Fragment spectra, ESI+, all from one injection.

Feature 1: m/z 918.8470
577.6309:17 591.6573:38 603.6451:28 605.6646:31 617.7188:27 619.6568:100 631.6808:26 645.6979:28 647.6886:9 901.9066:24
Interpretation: Best ion formula, uncertain: C58H112NO6+. Observed at 29.0 min.

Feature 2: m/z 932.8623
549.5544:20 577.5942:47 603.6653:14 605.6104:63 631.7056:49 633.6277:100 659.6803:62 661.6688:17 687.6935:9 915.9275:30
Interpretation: Best ion formula, uncertain: C59H114NO6+. Observed at 29.4 min.

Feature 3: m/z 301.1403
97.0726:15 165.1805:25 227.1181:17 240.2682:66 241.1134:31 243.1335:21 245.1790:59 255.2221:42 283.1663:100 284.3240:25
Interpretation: Best ion formula, uncertain: C16H22NaO4+. This scan alone may not settle the call. Much of the strong signal is not assigned to this ion. Observed at 29.3 min.

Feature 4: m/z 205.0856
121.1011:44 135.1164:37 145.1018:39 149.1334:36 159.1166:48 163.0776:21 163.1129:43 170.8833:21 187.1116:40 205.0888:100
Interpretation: Best ion formula, uncertain: C12H13O3+. This scan alone may not settle the call. Observed at 29.0 min.

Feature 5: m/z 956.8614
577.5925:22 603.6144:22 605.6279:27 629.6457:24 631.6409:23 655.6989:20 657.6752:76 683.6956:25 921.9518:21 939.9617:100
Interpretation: Best ion formula, uncertain: C61H114NO6+. This scan alone may not settle the call. Observed at 28.9 min.

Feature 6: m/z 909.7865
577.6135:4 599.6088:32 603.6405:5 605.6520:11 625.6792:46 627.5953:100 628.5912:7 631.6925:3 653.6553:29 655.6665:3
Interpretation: Composition C57H106NaO6+; not identified further. This scan alone may not settle the call. Observed at 28.7 min.

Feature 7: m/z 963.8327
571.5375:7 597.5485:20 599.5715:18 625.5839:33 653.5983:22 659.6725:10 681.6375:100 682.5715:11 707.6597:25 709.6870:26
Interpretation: Best ion formula, uncertain: C61H112NaO6+. Observed at 29.4 min.
Peak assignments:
  599.5715 C39H76NaO2+
  659.6725 C45H87O2+
  681.6375 C43H85O5+
  709.6870 C49H89O2+

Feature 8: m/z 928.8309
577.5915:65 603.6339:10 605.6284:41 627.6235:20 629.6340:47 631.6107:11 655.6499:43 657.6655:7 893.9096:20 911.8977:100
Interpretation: Composition C59H110NO6+; not identified further. Observed at 28.5 min.

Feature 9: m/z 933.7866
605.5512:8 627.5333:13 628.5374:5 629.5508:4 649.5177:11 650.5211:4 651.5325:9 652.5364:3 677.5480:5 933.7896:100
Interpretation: Best ion formula, uncertain: C59H106NaO6+. Observed at 28.6 min.
Peak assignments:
  605.5512 C39H73O4+
  629.5508 C41H73O4+
  649.5177 C41H70NaO4+
  677.5480 C43H74NaO4+
  933.7896 C59H106NaO6+ precursor

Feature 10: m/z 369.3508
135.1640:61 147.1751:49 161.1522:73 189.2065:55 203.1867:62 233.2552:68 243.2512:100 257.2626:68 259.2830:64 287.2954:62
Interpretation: Composition C27H45+; not identified further. This scan alone may not settle the call. Much of the strong signal is not assigned to this ion. Observed at 29.3 min.

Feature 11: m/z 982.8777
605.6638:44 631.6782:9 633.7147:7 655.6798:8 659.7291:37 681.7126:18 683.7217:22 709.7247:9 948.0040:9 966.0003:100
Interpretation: Best ion formula, uncertain: C63H116NO6+. Observed at 29.2 min.

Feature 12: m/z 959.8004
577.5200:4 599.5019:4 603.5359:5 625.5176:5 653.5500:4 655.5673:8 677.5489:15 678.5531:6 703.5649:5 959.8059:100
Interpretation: Best ion formula, uncertain: C61H108NaO6+. Observed at 28.5 min.
Peak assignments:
  577.5200 C37H69O4+
  603.5359 C39H71O4+
  655.5673 C43H75O4+
  703.5649 C45H76NaO4+
  959.8059 C61H108NaO6+ precursor

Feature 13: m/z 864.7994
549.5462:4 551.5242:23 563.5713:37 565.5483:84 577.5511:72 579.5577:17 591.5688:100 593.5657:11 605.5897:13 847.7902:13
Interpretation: Best ion formula, uncertain: C54H106NO6+. This scan alone may not settle the call. Observed at 28.6 min.

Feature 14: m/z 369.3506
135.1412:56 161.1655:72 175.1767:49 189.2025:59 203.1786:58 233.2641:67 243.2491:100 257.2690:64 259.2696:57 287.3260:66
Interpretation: Composition C27H45+; not identified further. This scan alone may not settle the call. Much of the strong signal is not assigned to this ion. Observed at 28.5 min.

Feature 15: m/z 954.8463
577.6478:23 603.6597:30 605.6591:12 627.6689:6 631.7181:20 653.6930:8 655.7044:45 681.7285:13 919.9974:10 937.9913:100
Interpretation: Best ion formula, uncertain: C61H112NO6+. Observed at 28.5 min.

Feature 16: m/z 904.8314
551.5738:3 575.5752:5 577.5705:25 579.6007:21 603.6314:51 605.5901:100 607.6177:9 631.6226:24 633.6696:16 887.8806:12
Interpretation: Composition C57H110NO6+; not identified further. This scan alone may not settle the call. Observed at 29.0 min.

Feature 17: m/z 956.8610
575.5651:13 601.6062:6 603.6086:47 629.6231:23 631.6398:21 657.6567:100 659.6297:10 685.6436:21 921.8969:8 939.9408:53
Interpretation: C61H114NO6+; most likely C61H110O6 as [M+NH4]+. No structure assigned. Likely class: Glycerolipids. This scan alone may not settle the call. Confidence 0.93. Observed at 28.8 min.
Peak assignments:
  603.6086 C41H79O2+
  629.6231 C43H81O2+
  631.6398 C43H83O2+
  657.6567 C45H85O2+

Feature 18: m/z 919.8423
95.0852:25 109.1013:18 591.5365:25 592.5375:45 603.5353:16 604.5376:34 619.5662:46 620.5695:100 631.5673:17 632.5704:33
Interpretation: Best ion formula, uncertain: C57H111N2O6+. Another ion of the same compound would help confirm this. Confidence 0.61. Observed at 28.9 min.
Peak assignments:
  95.0852 C7H11+
  109.1013 C8H13+
  591.5365 C38H71O4+
  603.5353 C39H71O4+
  619.5662 C40H75O4+
  631.5673 C41H75O4+

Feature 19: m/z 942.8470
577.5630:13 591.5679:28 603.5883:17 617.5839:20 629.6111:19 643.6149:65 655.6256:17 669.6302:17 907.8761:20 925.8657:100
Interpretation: Best ion formula, uncertain: C60H112NO6+. Observed at 28.6 min.

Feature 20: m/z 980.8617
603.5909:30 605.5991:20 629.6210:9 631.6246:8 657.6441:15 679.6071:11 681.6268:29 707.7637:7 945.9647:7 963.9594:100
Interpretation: Best ion formula, uncertain: C63H114NO6+. Observed at 28.6 min.

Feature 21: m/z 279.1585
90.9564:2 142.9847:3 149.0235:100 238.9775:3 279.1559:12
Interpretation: C16H23O4+; most likely C16H22O4 as [M+H]+. No structure assigned. Likely class: Benzene and substituted derivatives. Confidence 0.77. Observed at 29.1 min.
Structure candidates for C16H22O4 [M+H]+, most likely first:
  27% Dibutyl phthalate, CCCCOC(=O)c1ccccc1C(=O)OCCCC
  7% Diisobutyl phthalate, CC(C)COC(=O)c1ccccc1C(=O)OCC(C)C
  7% Octyl hydrogen phthalate, CCCCCCCCOC(=O)c1ccccc1C(=O)O
  59% none of these
Peak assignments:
  149.0235 C8H5O3+
  279.1559 C16H23O4+ precursor

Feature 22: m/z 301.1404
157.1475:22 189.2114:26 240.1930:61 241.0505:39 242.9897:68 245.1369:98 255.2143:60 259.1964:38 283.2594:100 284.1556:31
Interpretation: Composition C16H22NaO4+; not identified further. Another ion of the same compound would help confirm this. Much of the strong signal is not assigned to this ion. Observed at 29.1 min.

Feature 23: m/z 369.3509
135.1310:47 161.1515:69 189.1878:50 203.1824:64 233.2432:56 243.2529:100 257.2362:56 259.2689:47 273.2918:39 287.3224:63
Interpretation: Best ion formula, uncertain: C27H45+. This scan alone may not settle the call. Much of the strong signal is not assigned to this ion. Observed at 29.2 min.

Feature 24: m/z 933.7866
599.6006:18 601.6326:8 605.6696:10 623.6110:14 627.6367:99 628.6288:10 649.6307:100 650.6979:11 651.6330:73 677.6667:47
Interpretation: Best ion formula, uncertain: C59H106NaO6+. This scan alone may not settle the call. Observed at 28.6 min.

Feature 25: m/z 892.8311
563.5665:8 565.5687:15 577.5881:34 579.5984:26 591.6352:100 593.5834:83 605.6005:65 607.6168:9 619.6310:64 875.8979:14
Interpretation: Best ion formula, uncertain: C56H110NO6+. Observed at 29.1 min.

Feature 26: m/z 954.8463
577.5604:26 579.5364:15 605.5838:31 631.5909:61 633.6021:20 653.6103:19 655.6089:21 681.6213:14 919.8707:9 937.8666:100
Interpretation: Best ion formula, uncertain: C61H112NO6+. Observed at 28.7 min.

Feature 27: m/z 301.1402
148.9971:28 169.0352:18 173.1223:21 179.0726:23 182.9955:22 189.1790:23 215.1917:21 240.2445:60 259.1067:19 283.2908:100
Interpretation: Best ion formula, uncertain: C16H22NaO4+. Much of the strong signal is not assigned to this ion. Observed at 28.9 min.

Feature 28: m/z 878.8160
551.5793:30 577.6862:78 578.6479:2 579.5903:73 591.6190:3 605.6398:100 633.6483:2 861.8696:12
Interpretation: Best ion formula, uncertain: C55H108NO6+. This scan alone may not settle the call. Observed at 28.7 min.

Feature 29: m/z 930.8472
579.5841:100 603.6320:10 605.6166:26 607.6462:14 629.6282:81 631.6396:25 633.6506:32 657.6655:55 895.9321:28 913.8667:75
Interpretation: C59H112NO6+; most likely C59H108O6 as [M+NH4]+. No structure assigned. Observed at 29.1 min.

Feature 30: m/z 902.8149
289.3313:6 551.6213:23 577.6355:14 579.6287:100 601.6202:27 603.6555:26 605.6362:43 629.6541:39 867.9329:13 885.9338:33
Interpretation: Composition C57H108NO6+; not identified further. Observed at 28.6 min.

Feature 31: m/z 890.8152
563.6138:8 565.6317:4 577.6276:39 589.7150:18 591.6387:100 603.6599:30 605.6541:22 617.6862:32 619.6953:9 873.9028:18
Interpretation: Best ion formula, uncertain: C56H108NO6+. Observed at 28.6 min.

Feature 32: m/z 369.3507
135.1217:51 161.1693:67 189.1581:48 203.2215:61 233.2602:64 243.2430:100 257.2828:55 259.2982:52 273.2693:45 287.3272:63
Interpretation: Composition C27H45+; not identified further. This scan alone may not settle the call. Much of the strong signal is not assigned to this ion. Observed at 28.7 min.

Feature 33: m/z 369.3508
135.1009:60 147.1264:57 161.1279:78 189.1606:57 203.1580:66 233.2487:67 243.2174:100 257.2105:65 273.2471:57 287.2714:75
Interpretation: Best ion formula, uncertain: C27H45+. This scan alone may not settle the call. Much of the strong signal is not assigned to this ion. Observed at 29.0 min.

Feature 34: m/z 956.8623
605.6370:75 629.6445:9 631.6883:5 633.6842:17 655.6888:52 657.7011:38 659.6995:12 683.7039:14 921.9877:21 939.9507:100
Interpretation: Best ion formula, uncertain: C61H114NO6+. Observed at 29.1 min.

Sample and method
Source: Homo sapiens
MS platform: LTQ Orbitrap Velos
This injection: treatment: Ebola virus infection; time: 0 h; material: hepatocarcinoma cell line cells; method: lipidomics LC-MS/MS positive mode, LTQ Orbitrap Velos; extract: chloroform/methanol lipid phase (MPLEx)
Dataset: Hepatocarcinoma cell line Lipidome response to Ebola (GNPS)
Keywords: omics, lipidomics, Ebola
